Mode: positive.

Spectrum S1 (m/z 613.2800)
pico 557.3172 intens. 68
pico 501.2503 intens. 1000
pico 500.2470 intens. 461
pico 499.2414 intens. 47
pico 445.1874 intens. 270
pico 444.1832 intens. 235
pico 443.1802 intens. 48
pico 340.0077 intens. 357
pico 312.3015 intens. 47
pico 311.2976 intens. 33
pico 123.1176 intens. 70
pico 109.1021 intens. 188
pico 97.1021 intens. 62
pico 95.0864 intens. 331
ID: Low-mass fragments fit 123.1176 C9H15+, 109.1021 C8H13+, 97.1021 C7H13+, 95.0864 C7H11+. No confident formula. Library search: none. Retention time: 3521 s.

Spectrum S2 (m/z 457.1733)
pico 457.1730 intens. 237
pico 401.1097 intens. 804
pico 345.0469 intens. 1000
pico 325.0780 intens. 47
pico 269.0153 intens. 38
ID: Mass differences fit C4H8 to 401.1097. Formula candidates: C21H29O11+, score 0.49. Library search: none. Retention time: 3544 s.

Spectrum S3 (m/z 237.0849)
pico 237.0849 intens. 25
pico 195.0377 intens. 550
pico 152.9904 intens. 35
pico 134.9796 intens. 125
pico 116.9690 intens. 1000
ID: Reads as calcium adduct ion (CaC8H21O3S+). (p = 0.93). Retention time: 3572 s.

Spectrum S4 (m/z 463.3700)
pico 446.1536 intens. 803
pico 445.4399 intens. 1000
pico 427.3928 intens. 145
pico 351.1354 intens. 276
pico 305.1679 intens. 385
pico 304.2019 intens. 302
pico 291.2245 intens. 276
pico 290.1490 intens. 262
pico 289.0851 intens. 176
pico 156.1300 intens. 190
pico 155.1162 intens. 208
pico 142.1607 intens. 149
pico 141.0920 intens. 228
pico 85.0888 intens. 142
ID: Mass differences fit HCl to 427.3928. Low-mass fragments fit 142.1607 C9H20N+, 141.0920 C8H13O2+. No confident formula. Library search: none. Retention time: 3591 s.

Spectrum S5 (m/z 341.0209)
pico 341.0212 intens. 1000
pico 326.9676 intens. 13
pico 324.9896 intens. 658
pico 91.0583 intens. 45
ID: Formula candidates: C14H14ClN2O2S2+, score 0.49. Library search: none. Retention time: 3613 s.

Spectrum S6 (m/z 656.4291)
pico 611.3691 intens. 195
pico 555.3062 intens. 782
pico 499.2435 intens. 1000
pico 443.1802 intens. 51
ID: Mass differences fit C2H7N to 611.3691. Formula candidates: C31H62NO13+, score 0.29. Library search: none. Retention time: 3628 s.

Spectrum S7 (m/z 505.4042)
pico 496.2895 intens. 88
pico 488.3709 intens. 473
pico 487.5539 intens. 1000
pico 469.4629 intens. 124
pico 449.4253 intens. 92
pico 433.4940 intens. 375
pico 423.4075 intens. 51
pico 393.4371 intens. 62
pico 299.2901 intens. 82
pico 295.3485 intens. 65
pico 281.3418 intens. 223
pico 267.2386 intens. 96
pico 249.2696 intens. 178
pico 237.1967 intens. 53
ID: Tentative composition C30H53N2O4+. A better scan would help confirm this. Retention time: 3643 s.

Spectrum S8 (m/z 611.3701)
pico 611.3710 intens. 30 (precursor)
pico 555.3066 intens. 315 (C36H44O3P+ (loss of C4H8))
pico 499.2439 intens. 1000 (C32H36O3P+ (loss of C8H16))
pico 443.1807 intens. 114 (C28H28O3P+ (loss of C12H24))
ID: Tentative composition C40H52O3P+. (p = 0.66). Retention time: 3713 s.
Candidates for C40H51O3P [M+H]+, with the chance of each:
CC(C)(C)c1ccc(OP(Oc2ccc(-c3ccccc3)cc2)Oc2ccc(C(C)(C)C)cc2C(C)(C)C)c(C(C)(C)C)c1 (in silico): 0.10
other: 0.90

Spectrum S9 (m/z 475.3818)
pico 163.1487 intens. 89 (C12H19+)
pico 149.1343 intens. 112 (C11H17+)
pico 149.0244 intens. 1000 (C8H5O3+)
pico 137.1336 intens. 140 (C10H17+)
pico 135.1180 intens. 241 (C10H15+)
pico 123.1179 intens. 225 (C9H15+)
pico 121.1020 intens. 257 (C9H13+)
pico 111.1172 intens. 82 (C8H15+)
pico 109.1020 intens. 319 (C8H13+)
pico 107.0858 intens. 98 (C8H11+)
pico 97.1017 intens. 174 (C7H13+)
pico 97.0656 intens. 120 (C6H9O+)
pico 95.0863 intens. 443 (C7H11+)
pico 93.0709 intens. 94 (C7H9+)
ID: Ion C30H51O4+, likely [M+H]+ of C30H50O4; structure open. (p = 0.71). Retention time: 3727 s.

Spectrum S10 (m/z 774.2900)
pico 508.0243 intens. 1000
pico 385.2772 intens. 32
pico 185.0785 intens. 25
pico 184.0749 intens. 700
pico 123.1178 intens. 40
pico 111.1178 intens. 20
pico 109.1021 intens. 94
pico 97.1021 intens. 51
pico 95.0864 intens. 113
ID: Low-mass fragments fit 109.1021 C8H13+, 97.1021 C7H13+, 95.0864 C7H11+. No confident formula. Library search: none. Retention time: 3802 s.

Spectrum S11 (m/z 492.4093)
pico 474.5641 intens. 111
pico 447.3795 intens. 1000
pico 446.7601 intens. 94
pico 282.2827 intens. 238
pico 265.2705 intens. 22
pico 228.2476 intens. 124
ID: Tentative composition C30H54NO4+. Retention time: 3803 s.

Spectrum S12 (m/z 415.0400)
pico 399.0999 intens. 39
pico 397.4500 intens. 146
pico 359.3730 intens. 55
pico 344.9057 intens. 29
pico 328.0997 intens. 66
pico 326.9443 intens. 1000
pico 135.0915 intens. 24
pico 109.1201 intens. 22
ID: Likely inorganic or metal-containing ion. A better scan would help confirm this. (p = 0.78). Retention time: 3826 s.

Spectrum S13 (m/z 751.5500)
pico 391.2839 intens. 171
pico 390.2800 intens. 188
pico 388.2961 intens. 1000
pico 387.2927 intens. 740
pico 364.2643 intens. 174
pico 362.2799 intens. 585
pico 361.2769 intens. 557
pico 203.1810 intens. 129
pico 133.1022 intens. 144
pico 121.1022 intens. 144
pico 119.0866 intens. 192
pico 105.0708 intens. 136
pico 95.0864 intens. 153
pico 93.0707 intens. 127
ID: Ion formula C43H77NO7P+; adduct and structure open. Class: Glycerophospholipids. What was isolated is the M+1 isotope of that ion. (p = 0.98). Retention time: 3851 s.

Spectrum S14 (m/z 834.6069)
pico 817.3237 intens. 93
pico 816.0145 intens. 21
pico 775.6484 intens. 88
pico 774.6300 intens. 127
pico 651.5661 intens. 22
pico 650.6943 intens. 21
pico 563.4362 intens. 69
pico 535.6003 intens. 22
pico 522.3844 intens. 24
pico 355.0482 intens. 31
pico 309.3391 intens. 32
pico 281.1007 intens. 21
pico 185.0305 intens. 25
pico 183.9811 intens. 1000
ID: Tentatively the lipid PC 40:6 (C48H84NO8P, [M+H]+). (p = 0.58). Retention time: 3860 s.

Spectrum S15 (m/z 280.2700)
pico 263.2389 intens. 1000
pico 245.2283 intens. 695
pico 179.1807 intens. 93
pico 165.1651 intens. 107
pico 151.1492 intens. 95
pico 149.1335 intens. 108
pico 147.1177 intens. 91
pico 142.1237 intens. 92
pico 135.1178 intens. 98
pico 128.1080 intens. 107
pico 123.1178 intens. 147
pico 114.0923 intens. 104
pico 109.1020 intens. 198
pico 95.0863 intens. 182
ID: No confident formula. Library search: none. Retention time: 3862 s.

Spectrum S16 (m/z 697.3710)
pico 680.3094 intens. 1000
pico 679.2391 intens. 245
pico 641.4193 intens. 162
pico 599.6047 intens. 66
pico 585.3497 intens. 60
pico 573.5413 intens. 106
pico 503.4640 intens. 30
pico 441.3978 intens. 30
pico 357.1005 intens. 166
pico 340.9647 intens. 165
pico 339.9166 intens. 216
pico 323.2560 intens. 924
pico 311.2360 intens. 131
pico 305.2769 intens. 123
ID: Tentative composition C32H57O16+. Retention time: 3887 s.

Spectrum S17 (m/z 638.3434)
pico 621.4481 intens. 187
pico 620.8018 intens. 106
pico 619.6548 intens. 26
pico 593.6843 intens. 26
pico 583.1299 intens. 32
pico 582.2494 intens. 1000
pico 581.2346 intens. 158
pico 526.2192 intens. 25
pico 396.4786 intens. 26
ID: Tentative composition C33H54NO7P2+. Another ion of the same compound would help confirm this. Some main peaks are unassigned, so the spectrum may be mixed. Retention time: 3889 s.

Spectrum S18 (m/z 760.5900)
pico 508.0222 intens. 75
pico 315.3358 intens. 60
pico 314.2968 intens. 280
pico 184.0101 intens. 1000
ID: Ion formula C42H83NO8P+; adduct and structure open. A better scan would help confirm this. Retention time: 3903 s.

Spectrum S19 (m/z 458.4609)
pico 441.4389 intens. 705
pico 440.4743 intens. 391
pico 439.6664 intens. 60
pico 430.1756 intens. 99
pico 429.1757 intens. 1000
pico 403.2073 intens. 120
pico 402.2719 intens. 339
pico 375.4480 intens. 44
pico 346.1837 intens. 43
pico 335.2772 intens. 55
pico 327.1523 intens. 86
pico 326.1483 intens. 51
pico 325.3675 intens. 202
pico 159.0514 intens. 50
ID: Tentative composition C28H60NO3+. Retention time: 3951 s.

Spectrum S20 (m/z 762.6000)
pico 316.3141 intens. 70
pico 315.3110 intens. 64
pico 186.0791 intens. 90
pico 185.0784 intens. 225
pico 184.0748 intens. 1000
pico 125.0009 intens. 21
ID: Likely the lipid PC 34:1 (C42H82NO8P, [M+H]+). What was isolated is the M+2 isotope of that ion. (p = 0.76). Retention time: 3959 s.

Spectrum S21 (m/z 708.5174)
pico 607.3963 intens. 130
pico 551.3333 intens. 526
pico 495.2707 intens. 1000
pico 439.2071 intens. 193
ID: Formula candidates: C44H71NO4P+, score 0.14. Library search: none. Retention time: 3965 s.

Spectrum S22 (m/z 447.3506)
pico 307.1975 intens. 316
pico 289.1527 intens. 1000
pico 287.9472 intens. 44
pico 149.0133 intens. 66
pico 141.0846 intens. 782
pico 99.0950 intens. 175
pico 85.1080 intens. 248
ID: Tentative composition C28H47O4+. Some main peaks are unassigned, so the spectrum may be mixed. Retention time: 3994 s.

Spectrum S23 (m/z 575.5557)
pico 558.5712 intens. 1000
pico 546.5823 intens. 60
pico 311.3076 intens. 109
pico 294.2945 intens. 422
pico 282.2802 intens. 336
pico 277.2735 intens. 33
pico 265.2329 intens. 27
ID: Ion formula C37H71N2O2+; adduct and structure open. A better scan would help confirm this. Retention time: 4019 s.

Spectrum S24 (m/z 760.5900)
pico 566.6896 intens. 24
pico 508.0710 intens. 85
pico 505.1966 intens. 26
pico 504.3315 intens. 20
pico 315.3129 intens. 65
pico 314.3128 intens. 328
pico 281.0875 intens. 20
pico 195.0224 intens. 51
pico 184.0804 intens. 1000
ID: Ion formula C42H83NO8P+; adduct and structure open. Retention time: 4025 s.

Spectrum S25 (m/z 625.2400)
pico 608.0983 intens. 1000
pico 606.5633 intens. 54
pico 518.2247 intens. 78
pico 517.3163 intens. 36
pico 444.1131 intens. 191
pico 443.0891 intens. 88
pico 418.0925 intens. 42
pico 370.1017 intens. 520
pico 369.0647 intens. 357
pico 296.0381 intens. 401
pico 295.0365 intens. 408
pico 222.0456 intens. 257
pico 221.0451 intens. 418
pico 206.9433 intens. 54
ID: Likely siloxane background ion. A better scan would help confirm this. (p = 0.93). Retention time: 4070 s.

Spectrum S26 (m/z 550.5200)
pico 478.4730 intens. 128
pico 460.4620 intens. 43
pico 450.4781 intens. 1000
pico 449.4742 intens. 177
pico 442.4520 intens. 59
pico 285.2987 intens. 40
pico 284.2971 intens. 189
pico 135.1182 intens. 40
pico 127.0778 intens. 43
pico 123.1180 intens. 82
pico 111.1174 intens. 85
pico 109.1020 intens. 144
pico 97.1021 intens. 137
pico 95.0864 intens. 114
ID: Low-mass fragments fit 123.1180 C9H15+, 111.1174 C8H15+, 109.1020 C8H13+, 97.1021 C7H13+, 95.0864 C7H11+. No confident formula. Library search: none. Retention time: 4106 s.

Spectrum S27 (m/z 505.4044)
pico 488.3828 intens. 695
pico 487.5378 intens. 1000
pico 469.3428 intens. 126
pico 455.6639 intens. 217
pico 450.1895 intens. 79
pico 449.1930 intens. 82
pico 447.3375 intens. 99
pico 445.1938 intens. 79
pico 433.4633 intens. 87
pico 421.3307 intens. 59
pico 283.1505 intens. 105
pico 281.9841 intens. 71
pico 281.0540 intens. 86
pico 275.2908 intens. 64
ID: Tentative composition C30H53N2O4+. Retention time: 4136 s.

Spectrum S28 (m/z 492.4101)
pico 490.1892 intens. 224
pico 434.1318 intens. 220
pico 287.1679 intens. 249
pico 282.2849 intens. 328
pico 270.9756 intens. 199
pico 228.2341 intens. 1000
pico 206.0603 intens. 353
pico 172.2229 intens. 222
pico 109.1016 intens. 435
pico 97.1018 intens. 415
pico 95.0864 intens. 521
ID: Low-mass fragments fit 109.1016 C8H13+, 97.1018 C7H13+, 95.0864 C7H11+. Formula candidates: C30H54NO4+, score 0.41. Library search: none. Retention time: 4152 s.

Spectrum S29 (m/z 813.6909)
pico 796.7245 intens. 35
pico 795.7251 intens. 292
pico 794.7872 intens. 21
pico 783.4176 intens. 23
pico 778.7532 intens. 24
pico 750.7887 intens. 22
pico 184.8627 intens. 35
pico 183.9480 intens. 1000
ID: Tentative composition C47H94N2O6P+. A better scan would help confirm this. Some main peaks are unassigned, so the spectrum may be mixed. Retention time: 4169 s.

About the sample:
Sample origin: Mus musculus
MS platform: LTQ Orbitrap Velos
Preparation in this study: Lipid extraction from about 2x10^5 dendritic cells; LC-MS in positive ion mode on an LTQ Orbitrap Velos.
Study design: Lipidomics of mouse dendritic cells infected with wild-type West Nile virus (NY strain), compared with mock-inoculated and untreated cells. Cells were sampled over a time course from 0 to 24 hours with two biological replicates per condition.
Sample metadata: time: 4 h; method: lipidomics, positive mode, LTQ Orbitrap Velos; treatment: mock inoculum; material: dendritic cells
Dataset: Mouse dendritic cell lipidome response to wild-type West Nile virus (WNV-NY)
